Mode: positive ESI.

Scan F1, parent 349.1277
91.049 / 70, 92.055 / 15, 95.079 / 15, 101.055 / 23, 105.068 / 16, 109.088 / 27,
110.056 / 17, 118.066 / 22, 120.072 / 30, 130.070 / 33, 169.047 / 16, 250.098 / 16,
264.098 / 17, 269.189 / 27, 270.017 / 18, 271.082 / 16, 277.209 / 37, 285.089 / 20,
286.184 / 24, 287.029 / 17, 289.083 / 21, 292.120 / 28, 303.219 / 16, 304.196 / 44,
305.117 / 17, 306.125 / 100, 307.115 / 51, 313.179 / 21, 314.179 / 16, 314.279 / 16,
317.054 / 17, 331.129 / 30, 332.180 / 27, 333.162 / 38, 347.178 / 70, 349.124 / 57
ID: Losses from the precursor: C2H2O to 307.115, C6H6 to 271.082. Formula: undetermined. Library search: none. RT = 14.6 min

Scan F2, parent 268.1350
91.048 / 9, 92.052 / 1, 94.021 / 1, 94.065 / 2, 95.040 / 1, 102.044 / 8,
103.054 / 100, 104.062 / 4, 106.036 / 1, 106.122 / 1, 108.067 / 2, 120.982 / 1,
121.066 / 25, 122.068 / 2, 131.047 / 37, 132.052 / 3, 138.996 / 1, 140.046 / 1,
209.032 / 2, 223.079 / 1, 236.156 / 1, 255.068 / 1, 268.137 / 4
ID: Formula candidates: C14H22NO2S+ 0.22. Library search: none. RT = 14.1 min

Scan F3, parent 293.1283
90.009 / 2, 91.051 / 9 = C2H7N2O2+, 100.073 / 4, 103.049 / 14 = C3H7N2O2+ loss of C15H10, 105.068 / 6 = C8H9+ loss of C10H8N2O2, 106.029 / 3 = C6H4NO+ loss of C12H13NO,
113.112 / 3, 115.054 / 19 = C9H7+ loss of C9H10N2O2, 116.056 / 10, 117.055 / 6, 118.063 / 3, 128.055 / 3,
132.039 / 5, 136.042 / 3, 137.084 / 2, 141.059 / 3, 142.060 / 9, 143.083 / 4 = C6H11N2O2+ loss of C12H6,
144.056 / 4, 150.085 / 4, 167.064 / 3, 169.078 / 5, 247.129 / 7, 248.133 / 7,
256.105 / 2, 259.109 / 4, 260.059 / 4, 265.101 / 3, 266.080 / 3, 274.115 / 3,
275.114 / 44 = C18H15N2O+ loss of H2O, 276.126 / 4, 277.051 / 3, 291.029 / 3, 291.159 / 5, 293.125 / 100 = C18H17N2O2+ precursor
ID: Likely formula C18H16N2O2 ([M+H]+, ion C18H17N2O2+). RT = 14.9 min

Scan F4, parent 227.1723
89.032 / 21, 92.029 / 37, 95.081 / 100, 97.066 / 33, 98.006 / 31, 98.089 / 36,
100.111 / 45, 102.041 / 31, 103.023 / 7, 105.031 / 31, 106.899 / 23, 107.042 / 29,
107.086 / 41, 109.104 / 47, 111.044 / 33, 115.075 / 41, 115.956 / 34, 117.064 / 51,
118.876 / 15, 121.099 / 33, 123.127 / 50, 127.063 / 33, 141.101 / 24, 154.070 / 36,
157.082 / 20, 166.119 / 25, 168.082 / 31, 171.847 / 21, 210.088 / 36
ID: By mass alone: 100.111 C6H14N+. Formula: undetermined. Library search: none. RT = 15.0 min

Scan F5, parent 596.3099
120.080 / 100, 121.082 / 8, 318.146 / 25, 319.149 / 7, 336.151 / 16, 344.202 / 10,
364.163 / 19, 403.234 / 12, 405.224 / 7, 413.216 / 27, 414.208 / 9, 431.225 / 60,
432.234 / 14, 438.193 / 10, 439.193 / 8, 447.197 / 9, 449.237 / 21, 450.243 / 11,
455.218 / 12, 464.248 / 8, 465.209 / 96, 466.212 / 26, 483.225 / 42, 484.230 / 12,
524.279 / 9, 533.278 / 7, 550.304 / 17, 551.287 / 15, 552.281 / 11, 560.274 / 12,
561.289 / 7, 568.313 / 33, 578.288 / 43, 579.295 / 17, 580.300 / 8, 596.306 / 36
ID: Losses from the precursor: CO to 568.313, CH3NO to 551.287, CH2O2 to 550.304. Formula: undetermined. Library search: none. RT = 13.7 min

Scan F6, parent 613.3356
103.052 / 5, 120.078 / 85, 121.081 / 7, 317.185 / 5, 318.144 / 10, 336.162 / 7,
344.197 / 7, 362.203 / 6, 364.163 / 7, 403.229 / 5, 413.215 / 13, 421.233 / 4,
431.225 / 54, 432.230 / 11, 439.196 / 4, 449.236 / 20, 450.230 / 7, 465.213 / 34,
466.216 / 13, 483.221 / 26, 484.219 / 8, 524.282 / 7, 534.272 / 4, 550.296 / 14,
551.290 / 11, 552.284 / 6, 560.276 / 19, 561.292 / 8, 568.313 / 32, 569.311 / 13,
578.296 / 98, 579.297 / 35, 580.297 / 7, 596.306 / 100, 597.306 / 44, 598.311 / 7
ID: Losses from the precursor: NH3 to 596.306, H2O + NH3 to 578.296, CH3NO to 568.313. Formula candidates: C36H45N4O5+ 0.18; C30H49N2O11+ 0.09. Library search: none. RT = 13.7 min

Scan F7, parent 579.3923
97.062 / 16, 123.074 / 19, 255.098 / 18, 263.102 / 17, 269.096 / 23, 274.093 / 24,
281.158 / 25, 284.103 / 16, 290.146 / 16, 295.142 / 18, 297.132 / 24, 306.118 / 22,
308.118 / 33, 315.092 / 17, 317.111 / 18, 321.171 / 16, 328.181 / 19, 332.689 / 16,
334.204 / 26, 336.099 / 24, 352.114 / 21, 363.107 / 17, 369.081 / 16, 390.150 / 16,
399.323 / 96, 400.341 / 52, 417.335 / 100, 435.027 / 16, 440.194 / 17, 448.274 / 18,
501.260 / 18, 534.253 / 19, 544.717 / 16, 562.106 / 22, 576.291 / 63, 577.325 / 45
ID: Losses from the precursor: C6H10O5 to 417.335, C6H12O6 to 399.323. Formula: undetermined. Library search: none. RT = 14.3 min

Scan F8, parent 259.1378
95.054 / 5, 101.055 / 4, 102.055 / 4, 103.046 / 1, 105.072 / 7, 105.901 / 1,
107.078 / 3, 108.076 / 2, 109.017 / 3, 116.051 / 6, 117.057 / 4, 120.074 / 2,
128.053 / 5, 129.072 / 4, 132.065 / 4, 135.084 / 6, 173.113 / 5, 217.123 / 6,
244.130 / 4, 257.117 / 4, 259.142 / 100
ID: By mass alone: 132.065 C5H10NO3+, 102.055 C4H8NO2+. Formula: undetermined. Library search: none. RT = 14.5 min

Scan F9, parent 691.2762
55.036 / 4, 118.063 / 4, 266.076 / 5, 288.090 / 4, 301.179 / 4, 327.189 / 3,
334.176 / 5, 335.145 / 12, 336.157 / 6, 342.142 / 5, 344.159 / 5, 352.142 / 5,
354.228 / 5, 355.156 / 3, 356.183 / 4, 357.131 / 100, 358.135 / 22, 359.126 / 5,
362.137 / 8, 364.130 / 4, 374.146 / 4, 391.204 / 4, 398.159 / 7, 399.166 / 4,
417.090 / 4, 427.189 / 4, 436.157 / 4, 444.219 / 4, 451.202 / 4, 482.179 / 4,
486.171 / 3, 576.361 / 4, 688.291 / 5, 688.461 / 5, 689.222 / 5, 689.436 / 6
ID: Formula candidates: C38H43O12+ 0.08. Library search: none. RT = 14.2 min

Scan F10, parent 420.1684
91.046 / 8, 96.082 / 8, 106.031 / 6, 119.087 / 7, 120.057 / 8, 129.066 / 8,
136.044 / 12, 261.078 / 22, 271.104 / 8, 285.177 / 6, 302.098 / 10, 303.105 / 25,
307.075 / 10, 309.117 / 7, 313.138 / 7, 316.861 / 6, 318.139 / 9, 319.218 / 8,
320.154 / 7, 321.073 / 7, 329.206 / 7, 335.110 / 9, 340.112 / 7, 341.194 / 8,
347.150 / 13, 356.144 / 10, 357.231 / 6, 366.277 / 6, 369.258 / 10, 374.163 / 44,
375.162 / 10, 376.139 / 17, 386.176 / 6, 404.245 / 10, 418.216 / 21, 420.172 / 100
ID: Losses from the precursor: H2S to 386.176, CH2O2 to 374.163. By mass alone: 96.082 C6H10N+. Formula: undetermined. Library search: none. RT = 14.4 min

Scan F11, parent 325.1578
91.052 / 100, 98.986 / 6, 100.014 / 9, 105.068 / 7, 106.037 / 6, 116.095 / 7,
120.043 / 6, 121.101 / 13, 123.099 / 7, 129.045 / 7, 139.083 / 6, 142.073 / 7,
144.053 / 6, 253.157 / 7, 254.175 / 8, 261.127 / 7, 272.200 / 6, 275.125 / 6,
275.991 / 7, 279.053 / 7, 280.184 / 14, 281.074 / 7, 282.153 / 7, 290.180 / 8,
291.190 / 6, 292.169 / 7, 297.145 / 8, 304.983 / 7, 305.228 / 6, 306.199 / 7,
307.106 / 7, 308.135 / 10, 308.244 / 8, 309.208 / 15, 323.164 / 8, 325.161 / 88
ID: Formula candidates: C16H25N2O3S+ 0.37; C12H25N2O8+ 0.22; C19H21N2O3+ 0.19. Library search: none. RT = 14.7 min

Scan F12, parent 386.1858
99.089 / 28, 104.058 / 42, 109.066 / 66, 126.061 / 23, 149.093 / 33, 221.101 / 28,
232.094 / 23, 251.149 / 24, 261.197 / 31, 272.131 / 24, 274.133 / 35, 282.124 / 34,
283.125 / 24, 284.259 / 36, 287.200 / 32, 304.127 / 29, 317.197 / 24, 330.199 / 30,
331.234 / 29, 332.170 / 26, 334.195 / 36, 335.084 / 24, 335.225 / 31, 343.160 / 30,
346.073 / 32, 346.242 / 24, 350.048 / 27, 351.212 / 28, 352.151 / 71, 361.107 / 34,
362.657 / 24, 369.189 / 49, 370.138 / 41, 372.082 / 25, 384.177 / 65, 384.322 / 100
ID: By mass alone: 109.066 C7H9O+, 99.089 C5H11N2+. Formula: undetermined. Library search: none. RT = 14.3 min

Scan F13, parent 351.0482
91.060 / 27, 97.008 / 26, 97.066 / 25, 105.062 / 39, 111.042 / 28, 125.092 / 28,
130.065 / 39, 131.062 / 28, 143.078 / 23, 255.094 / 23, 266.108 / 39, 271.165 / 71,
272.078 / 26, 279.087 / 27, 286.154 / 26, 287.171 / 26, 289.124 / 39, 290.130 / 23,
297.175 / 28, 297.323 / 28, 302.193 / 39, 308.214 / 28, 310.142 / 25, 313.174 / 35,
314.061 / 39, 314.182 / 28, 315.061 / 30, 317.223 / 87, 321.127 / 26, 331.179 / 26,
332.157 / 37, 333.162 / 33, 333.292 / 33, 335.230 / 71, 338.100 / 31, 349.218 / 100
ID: Ion formula C17H12NaO7+; adduct and structure open. This ion alone may not settle the call. Some main peaks are unassigned, so the spectrum may be mixed. RT = 15.0 min

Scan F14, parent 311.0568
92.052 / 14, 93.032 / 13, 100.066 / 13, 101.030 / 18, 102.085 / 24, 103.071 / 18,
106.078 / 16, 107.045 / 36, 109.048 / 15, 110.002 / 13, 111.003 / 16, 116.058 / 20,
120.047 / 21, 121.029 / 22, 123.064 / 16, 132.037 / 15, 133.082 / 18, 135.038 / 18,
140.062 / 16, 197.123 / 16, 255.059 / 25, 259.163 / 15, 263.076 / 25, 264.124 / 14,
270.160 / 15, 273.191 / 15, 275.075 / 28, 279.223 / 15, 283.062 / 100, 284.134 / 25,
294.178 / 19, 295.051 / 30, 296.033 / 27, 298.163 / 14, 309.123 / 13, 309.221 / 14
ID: Best ion formula, uncertain: C17H11O6+. This ion alone may not settle the call. Some main peaks are unassigned, so the spectrum may be mixed. RT = 15.0 min

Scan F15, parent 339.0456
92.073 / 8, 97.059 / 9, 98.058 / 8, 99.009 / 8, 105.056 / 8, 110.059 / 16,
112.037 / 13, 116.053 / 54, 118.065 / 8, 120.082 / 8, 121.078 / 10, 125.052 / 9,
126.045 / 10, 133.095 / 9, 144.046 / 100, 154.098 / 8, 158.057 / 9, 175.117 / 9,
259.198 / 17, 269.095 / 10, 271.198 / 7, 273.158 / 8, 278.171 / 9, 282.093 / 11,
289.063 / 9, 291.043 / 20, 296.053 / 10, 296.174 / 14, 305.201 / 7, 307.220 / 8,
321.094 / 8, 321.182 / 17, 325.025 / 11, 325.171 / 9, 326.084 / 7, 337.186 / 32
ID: Losses from the precursor: CH4S to 291.043. By mass alone: 133.095 C5H13N2O2+, 99.009 C4H3O3+. Formula: undetermined. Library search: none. RT = 14.9 min

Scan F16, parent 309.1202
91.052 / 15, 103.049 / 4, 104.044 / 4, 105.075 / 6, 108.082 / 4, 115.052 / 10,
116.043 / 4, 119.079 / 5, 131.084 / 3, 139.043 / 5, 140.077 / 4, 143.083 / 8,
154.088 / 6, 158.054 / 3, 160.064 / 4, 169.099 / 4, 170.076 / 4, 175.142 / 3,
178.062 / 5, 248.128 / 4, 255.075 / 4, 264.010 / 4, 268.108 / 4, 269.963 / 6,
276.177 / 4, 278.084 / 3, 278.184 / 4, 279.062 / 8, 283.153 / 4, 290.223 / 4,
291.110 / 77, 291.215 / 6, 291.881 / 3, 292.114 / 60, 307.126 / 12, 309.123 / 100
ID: Losses from the precursor: H2O to 291.110. Formula candidates: C13H17N4O5+ 0.38. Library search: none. RT = 13.9 min

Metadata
Organism or sample type: Bacteria (unidentified marine isolate)
MS platform: micrOTOF-Q II
Medium: A1 liquid medium
Method: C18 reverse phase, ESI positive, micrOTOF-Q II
Insecticidal activity class: C
Extract: ethyl acetate
Material: bacterial culture extract
Study: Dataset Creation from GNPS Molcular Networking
